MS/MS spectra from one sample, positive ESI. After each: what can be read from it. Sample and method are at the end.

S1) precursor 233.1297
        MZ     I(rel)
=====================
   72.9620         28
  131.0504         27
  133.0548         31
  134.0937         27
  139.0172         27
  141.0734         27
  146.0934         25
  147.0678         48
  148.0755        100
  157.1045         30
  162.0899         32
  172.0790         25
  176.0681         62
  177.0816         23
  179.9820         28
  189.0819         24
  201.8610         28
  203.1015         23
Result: Best ion formula, uncertain: C13H17N2O2+. A better scan would help confirm this. Some main peaks are unassigned, so the spectrum may be mixed. Retention 1.0 min.

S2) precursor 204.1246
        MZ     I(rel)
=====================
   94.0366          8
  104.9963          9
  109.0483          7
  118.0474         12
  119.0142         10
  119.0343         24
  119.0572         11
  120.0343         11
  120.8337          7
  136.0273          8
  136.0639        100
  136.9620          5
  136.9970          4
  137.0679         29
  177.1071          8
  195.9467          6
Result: Ion C10H14N5+, likely [M+H]+ of C10H13N5; structure open. Some main peaks are unassigned, so the spectrum may be mixed. Retention 2.8 min.

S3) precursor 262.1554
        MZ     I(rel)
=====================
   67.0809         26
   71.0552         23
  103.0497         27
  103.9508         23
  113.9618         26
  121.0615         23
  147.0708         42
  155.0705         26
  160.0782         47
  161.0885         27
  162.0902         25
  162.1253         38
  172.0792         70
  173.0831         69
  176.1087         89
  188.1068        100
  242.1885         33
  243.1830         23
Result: Ion C14H20N3O2+, likely [M+H]+ of C14H19N3O2; structure open. Some main peaks are unassigned, so the spectrum may be mixed. Retention 3.0 min.

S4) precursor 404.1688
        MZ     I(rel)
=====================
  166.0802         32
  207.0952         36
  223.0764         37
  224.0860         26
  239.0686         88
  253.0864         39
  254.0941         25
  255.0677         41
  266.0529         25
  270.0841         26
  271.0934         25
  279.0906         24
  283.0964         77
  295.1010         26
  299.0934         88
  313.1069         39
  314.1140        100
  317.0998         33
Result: Best ion formula, uncertain: C21H26NO7+. Retention 3.3 min.
Candidates for C21H25NO7 [M+H]+, with the chance of each: Oxostephamiersine, COc1ccc2c(c1OC)C13CC(=O)C(OC)C4(OC)OC2CC14N(C)C(=O)C3 0.15 | something else 0.85
Assigned peaks: 223.0764 C15H11O2+ | 239.0686 C15H11O3+ | 253.0864 C16H13O3+ | 254.0941 C19H12N+ | 271.0934 C16H15O4+ | 283.0964 C17H15O4+ | 313.1069 C18H17O5+ (loss of C3H9NO2) | 317.0998 C17H17O6+ (loss of C4H9NO)

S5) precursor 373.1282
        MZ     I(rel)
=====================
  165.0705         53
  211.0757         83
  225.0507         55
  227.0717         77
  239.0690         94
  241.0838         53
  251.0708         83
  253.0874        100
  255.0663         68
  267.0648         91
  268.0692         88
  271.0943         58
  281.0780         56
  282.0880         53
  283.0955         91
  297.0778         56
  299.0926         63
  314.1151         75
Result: Ion C20H21O7+, likely [M+H]+ of C20H20O7; structure open. Retention 3.3 min.
Assigned peaks: 165.0705 C13H9+ | 211.0757 C14H11O2+ | 227.0717 C14H11O3+ | 239.0690 C15H11O3+ | 241.0838 C15H13O3+ | 251.0708 C16H11O3+ | 253.0874 C16H13O3+ | 255.0663 C15H11O4+ | 267.0648 C16H11O4+ | 271.0943 C16H15O4+ | 281.0780 C17H13O4+ (loss of C3H8O3) | 283.0955 C17H15O4+ (loss of C3H6O3) | 297.0778 C17H13O5+ (loss of C3H8O2) | 299.0926 C17H15O5+ (loss of C3H6O2)

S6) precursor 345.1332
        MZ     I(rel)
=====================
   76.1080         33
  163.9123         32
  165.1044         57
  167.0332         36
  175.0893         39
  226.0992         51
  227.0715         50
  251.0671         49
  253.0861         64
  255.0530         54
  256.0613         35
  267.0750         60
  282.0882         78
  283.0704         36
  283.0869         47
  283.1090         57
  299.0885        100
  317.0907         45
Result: Ion formula C19H21O6+; adduct and structure open. A better scan would help confirm this. Some main peaks are unassigned, so the spectrum may be mixed. Retention 3.3 min.

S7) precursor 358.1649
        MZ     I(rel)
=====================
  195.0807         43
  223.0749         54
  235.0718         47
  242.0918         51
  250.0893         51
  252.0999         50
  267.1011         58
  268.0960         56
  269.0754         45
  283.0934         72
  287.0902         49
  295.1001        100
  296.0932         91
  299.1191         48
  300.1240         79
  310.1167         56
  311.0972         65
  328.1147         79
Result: Ion formula C20H24NO5+; adduct and structure open. Retention 3.3 min.
Assigned peaks: 195.0807 C14H11O+ | 223.0749 C15H11O2+ | 252.0999 C16H14NO2+ | 267.1011 C17H15O3+ (loss of C3H9NO2) | 268.0960 C16H14NO3+ (loss of C4H10O2) | 283.0934 C17H15O4+ (loss of C3H9NO) | 287.0902 C16H15O5+ (loss of C4H9N) | 296.0932 C17H14NO4+ (loss of C3H10O) | 300.1240 C17H18NO4+ (loss of C3H6O) | 328.1147 C18H18NO5+ (loss of C2H6)

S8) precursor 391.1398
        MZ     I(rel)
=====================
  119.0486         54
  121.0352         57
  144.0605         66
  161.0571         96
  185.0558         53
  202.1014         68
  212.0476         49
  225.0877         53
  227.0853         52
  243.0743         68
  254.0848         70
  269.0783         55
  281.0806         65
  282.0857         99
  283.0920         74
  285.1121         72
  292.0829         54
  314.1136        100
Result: Best ion formula, uncertain: C20H23O8+. This ion alone may not settle the call. Some main peaks are unassigned, so the spectrum may be mixed. Retention 3.3 min.

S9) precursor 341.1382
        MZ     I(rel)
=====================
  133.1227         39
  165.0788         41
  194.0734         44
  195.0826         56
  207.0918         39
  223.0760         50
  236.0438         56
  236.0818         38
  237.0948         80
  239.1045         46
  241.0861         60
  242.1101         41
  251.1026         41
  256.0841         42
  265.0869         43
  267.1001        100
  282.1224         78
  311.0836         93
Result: Best ion formula, uncertain: C20H21O5+. Some main peaks are unassigned, so the spectrum may be mixed. Retention 3.5 min.

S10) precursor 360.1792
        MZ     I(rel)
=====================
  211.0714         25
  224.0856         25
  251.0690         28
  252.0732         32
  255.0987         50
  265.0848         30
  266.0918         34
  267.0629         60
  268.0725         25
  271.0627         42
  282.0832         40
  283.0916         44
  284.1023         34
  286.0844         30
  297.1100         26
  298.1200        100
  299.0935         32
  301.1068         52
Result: Best ion formula, uncertain: C20H26NO5+. Some main peaks are unassigned, so the spectrum may be mixed. Retention 3.8 min.

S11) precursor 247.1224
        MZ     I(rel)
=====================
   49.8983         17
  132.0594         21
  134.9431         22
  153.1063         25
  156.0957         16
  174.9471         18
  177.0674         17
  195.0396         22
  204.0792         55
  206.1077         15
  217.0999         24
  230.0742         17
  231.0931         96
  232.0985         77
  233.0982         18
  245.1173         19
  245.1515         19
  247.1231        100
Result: Ion C17H15N2+, likely [M+H]+ of C17H14N2; structure open. Retention 3.8 min.
Candidates for C17H14N2 [M+H]+, with the chance of each: Ellipticine, Cc1c2ccncc2c(C)c2c1[nH]c1ccccc12 0.26 | Olivacine, Cc1nccc2c(C)c3[nH]c4ccccc4c3cc12 0.04 | something else 0.70
Assigned peaks: 177.0674 C14H9+ (loss of C3H6N2) | 204.0792 C15H10N+ (loss of C2H5N) | 231.0931 C16H11N2+ (loss of CH4) | 247.1231 precursor

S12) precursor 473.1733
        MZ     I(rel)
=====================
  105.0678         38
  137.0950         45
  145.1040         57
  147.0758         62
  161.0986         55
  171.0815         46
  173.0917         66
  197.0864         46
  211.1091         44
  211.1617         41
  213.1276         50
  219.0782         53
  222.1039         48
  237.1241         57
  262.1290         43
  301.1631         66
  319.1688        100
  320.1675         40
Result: Best ion formula, uncertain: C22H31FO8P+. Retention 3.8 min.
Candidates for C22H30FO8P [M+H]+, with the chance of each: Betamethasone phosphate, CC1CC2C3CCC4=CC(=O)C=CC4(C)C3(F)C(O)CC2(C)C1(O)C(=O)COP(=O)(O)O 0.26 | CC1CC2C3CC(F)C4=CC(=O)C=CC4(C)C3C(O)CC2(C)C1(O)C(=O)COP(=O)(O)O 0.18 | CC1CC2C3CCC4=CC(=O)C=CC4(C)C3(F)C(O)CC2(C)C(O)(COP(=O)(O)O)C1=O 0.08 | CC1CC2C3CCC4=CC(=O)C=CC4(C)C3(F)C(O)CC2(C)C(=O)C1(O)COP(=O)(O)O 0.07 | CC1CC2C3CC(F)C4=CC(=O)C=CC4(C)C3C(O)CC2(C)C1(OP(=O)(O)O)C(=O)CO 0.05 | something else 0.36
Assigned peaks: 105.0678 C8H9+ | 161.0986 C8H14FO2+

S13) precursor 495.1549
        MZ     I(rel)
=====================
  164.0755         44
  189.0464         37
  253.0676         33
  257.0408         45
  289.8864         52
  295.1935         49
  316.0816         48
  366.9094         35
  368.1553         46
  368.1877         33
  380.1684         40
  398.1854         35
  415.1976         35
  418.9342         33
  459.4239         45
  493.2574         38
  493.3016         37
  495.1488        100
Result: Best ion formula, uncertain: C22H30FNaO8P+. This ion alone may not settle the call. Retention 3.8 min.

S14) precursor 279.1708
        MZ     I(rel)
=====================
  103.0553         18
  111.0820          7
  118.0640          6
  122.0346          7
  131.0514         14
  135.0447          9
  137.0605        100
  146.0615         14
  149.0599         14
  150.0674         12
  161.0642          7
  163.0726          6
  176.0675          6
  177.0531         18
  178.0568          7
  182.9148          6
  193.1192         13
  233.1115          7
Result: Tentatively RO 20-1724, CCCCOc1cc(CC2CNC(=O)N2)ccc1OC (C15H22N2O3, [M+H]+). Likely class: Phenol ethers. Retention 4.2 min.
Candidates for C15H22N2O3 [M+H]+, with the chance of each: RO 20-1724, CCCCOc1cc(CC2CNC(=O)N2)ccc1OC 0.58 | something else 0.42
Assigned peaks: 103.0553 C8H7+ | 111.0820 C7H11O+ | 118.0640 C8H8N+ | 135.0447 C8H7O2+ | 137.0605 C8H9O2+ | 146.0615 C9H8NO+ | 149.0599 C9H9O2+ | 177.0531 C10H9O3+

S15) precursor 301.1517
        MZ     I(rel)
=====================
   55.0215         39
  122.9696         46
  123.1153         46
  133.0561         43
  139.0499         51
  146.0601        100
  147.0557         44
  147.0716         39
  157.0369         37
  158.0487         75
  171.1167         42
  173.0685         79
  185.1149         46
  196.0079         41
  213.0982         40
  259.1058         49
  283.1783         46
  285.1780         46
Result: Ion formula C15H22N2NaO3+; adduct and structure open. This ion alone may not settle the call. Retention 4.2 min.

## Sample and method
Instrument: maXis
Study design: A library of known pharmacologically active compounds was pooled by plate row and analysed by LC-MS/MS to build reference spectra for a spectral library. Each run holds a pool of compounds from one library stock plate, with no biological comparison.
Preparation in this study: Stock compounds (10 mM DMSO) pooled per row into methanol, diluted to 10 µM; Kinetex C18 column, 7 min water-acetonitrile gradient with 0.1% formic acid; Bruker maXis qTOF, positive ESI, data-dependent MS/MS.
Run details: dose: 10 µM; run type: standard; extract: methanol
Dataset: NIH Pharmacologically Active Library
